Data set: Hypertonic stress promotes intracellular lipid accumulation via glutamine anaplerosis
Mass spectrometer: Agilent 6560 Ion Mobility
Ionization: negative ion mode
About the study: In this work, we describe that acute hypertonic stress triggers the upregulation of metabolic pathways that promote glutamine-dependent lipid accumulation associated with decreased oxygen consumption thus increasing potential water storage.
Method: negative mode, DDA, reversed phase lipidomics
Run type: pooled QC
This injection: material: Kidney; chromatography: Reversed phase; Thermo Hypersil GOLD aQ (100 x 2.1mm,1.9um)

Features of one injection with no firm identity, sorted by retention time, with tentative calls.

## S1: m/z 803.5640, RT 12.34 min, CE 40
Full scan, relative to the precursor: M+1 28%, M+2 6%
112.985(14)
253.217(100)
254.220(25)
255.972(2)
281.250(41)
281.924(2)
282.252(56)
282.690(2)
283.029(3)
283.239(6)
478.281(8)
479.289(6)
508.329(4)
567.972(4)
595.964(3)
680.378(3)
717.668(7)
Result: Composition C43H81NO10P-; not identified further. The selected precursor is its M+1 isotope peak.

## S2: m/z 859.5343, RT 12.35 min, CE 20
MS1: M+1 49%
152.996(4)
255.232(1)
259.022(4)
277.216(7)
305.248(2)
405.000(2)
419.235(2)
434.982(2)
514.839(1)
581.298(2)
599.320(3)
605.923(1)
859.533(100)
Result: Probably PI 36:3, C45H81O13P, as [M-H]-. (p = 0.77).
Peak formulas, by exact mass: 859.533 = precursor | 599.320 = C27H52O12P- | 419.235 = C24H36O4P- | 305.248 = C20H33O2- | 277.216 = C18H29O2- | 259.022 = C6H12O9P- | 255.232 = C16H31O2- | 152.996 = C3H6O5P-

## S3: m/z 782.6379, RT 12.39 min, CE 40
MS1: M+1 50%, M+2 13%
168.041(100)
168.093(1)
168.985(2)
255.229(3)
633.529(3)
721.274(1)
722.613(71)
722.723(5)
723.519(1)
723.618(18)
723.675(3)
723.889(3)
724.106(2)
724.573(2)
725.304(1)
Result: Mass differences fit C2H4O2 to 722.613.

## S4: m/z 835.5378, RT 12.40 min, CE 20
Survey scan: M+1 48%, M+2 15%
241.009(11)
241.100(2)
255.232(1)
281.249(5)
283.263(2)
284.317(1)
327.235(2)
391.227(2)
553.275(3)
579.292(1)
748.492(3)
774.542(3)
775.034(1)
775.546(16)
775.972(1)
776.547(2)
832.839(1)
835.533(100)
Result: Likely formula C43H81O13P ([M-H]-, ion C43H80O13P-). Class: Glycerophospholipids. A better scan would help confirm this. (p = 0.91).
Peak formulas, by exact mass: 835.533 = precursor | 774.542 = C42H79O10P-• | 579.292 = C27H48O11P- | 391.227 = C26H31O3- | 283.263 = C18H35O2- | 281.249 = C18H33O2- | 255.232 = C16H31O2- | 241.100 = C12H18O3P-

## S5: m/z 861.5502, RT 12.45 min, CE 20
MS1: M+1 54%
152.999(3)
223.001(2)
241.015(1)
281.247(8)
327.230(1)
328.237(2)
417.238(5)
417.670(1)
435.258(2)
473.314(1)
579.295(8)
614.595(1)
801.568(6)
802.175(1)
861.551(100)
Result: Composition C45H82O13P-; not identified further.

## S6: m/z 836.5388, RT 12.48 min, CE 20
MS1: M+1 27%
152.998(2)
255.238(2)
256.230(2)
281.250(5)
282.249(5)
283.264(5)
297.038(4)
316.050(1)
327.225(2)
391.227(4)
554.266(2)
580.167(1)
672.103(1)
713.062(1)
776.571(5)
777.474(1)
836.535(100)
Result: Composition C43H80O13P-; not identified further. The selected precursor is its M+1 isotope peak.

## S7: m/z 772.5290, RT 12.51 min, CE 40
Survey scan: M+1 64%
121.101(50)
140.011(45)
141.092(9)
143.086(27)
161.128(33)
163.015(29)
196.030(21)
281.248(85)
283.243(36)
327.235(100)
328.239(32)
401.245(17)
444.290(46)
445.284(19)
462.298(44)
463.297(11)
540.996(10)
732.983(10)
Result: Composition C45H75NO7P-; not identified further. Class: Glycerophospholipids. (p = 0.94).
Peak formulas, by exact mass: 463.297 = C27H44O4P- | 462.298 = C23H45NO6P- | 401.245 = C21H38O5P- | 283.243 = C21H31- | 281.248 = C18H33O2- | 196.030 = C9H9O3P-• | 143.086 = C11H11- | 141.092 = C8H13O2- | 140.011 = C2H7NO4P- | 121.101 = C9H13-

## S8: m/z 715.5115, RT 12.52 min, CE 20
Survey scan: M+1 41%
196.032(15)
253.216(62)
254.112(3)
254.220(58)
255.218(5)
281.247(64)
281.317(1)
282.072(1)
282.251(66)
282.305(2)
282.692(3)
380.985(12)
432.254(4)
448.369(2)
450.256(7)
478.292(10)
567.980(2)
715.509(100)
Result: Composition C39H73NO8P-; not identified further. The selected precursor is its M+1 isotope peak. (p = 0.98)

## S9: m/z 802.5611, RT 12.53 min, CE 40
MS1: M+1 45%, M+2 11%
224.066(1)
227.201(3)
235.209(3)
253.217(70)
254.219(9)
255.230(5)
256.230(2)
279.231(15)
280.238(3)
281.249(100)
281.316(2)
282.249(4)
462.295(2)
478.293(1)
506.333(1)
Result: Composition C43H81NO10P-; not identified further.

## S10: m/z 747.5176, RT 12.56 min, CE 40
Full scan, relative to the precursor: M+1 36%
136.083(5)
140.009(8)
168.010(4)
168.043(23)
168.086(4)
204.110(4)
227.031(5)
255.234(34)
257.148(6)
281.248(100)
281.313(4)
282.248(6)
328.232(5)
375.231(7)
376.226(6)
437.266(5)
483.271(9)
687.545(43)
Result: Likely formula C40H77O10P ([M-H]-, ion C40H76O10P-). A better scan would help confirm this. (p = 0.92).
Peak formulas, by exact mass: 483.271 = C22H44O9P- | 437.266 = C21H42O7P- | 281.248 = C18H33O2- | 227.031 = C6H12O7P- | 168.043 = C8H8O4-•

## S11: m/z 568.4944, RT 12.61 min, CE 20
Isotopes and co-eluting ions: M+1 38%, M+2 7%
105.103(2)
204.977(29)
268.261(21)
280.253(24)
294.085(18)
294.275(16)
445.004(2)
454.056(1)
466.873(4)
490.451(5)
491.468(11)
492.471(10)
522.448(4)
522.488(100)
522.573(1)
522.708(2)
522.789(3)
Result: Tentative composition C34H66NO5-.

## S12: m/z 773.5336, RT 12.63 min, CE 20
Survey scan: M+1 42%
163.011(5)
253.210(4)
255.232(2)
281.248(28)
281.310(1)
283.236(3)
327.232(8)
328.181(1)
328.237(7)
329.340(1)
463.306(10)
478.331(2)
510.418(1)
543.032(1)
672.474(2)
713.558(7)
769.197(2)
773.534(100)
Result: Likely formula C42H79O10P ([M-H]-, ion C42H78O10P-). Class: Glycerophospholipids. (p = 0.77).
Peak formulas, by exact mass: 773.534 = precursor | 463.306 = C27H43O6- | 327.232 = C22H31O2- | 281.248 = C18H33O2- | 255.232 = C16H31O2-

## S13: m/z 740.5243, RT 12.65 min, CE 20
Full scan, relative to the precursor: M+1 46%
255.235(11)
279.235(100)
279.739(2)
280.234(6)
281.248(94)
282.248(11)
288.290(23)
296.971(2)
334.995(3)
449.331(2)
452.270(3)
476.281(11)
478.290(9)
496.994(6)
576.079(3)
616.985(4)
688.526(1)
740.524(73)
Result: Tentative composition C41H75NO8P-. Another ion of the same compound would help confirm this. (p = 0.74).
Peak formulas, by exact mass: 740.524 = precursor | 288.290 = C17H38NO2- | 281.248 = C18H33O2-

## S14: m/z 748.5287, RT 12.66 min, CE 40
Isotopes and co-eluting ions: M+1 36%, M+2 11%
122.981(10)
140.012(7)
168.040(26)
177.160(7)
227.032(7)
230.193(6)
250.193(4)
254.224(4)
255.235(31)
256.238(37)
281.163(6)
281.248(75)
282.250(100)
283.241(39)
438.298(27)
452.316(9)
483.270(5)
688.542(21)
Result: Composition C43H75NO7P-; not identified further. A better scan would help confirm this.

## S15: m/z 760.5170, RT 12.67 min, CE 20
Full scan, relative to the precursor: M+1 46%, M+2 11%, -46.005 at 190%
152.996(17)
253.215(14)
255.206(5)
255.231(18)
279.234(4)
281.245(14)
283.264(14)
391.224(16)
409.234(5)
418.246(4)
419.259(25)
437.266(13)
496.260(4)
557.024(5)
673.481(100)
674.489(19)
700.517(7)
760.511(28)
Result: Composition C40H75NO10P-; not identified further.
